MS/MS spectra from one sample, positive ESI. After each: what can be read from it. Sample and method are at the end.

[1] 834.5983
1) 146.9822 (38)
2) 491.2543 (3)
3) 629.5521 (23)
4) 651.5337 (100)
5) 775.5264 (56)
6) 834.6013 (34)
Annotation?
Tentative composition C46H86NNaO8P+. Elutes at 21.4 min.
Peak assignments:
- 146.9822 C2H5NaO4P+
- 629.5521 C41H73O4+
- 775.5264 C43H77NaO8P+
- 834.6013 precursor

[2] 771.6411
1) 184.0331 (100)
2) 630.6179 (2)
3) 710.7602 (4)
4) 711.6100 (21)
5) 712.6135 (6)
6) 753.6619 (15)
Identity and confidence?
Tentative composition C44H88N2O6P+. This scan alone may not settle the call. Some main peaks are unassigned, so the spectrum may be mixed. Elutes at 21.5 min.

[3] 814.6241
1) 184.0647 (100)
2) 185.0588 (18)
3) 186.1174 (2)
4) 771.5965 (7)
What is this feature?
Tentative composition C46H87NO8P+. What was isolated is the M+2 isotope of that ion. Elutes at 21.6 min.

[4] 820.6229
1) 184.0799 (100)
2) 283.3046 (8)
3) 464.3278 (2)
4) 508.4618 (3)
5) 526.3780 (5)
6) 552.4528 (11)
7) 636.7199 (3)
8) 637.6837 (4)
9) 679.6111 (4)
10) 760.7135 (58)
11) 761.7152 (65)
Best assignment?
Tentative composition C48H87NO7P+. This scan alone may not settle the call. Elutes at 21.6 min.

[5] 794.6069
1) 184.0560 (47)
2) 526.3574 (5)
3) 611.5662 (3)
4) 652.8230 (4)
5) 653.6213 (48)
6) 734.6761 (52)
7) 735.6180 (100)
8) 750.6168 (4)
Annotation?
Tentative composition C46H85NO7P+. Elutes at 21.6 min.

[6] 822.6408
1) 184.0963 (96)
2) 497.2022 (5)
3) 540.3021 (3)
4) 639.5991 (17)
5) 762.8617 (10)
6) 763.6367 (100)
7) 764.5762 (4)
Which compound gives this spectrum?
Tentatively the lipid PC O-40:5 (C48H88NO7P, [M+H]+). This scan alone may not settle the call. Elutes at 21.6 min.
Peak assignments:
- 184.0963 C9H14NO3+
- 763.6367 C47H88O5P+

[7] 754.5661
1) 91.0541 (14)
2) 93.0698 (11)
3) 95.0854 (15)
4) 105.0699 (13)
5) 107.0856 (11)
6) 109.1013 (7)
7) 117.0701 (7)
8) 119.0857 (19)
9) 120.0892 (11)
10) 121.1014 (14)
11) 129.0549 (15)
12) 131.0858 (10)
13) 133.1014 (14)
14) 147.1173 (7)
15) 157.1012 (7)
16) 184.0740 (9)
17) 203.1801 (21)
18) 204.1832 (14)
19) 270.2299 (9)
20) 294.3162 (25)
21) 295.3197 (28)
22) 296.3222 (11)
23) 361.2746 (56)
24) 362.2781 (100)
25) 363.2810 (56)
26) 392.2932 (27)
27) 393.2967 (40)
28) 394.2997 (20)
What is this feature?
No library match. No formula scored well. Small ions: 157.1012 C12H13+, 147.1173 C11H15+, 133.1014 C10H13+, 131.0858 C10H11+, 129.0549 C6H9O3+, 121.1014 C9H13+, 119.0857 C9H11+, 117.0701 C9H9+, 109.1013 C8H13+, 107.0856 C8H11+, 105.0699 C8H9+, 95.0854 C7H11+, 93.0698 C7H9+, 91.0541 C7H7+. Elutes at 21.8 min.

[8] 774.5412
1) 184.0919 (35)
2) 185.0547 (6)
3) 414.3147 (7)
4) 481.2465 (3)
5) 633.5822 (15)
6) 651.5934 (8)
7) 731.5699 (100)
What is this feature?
Tentative composition C43H78NNaO7P+. This scan alone may not settle the call. Elutes at 21.9 min.

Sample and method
Organism: Homo sapiens
Mass spectrometer: LTQ Velos ETD
Run details: clinical group: reference population, no known metabolic disease; material: blood plasma; method: LC-MS/MS lipidomics positive mode
Project: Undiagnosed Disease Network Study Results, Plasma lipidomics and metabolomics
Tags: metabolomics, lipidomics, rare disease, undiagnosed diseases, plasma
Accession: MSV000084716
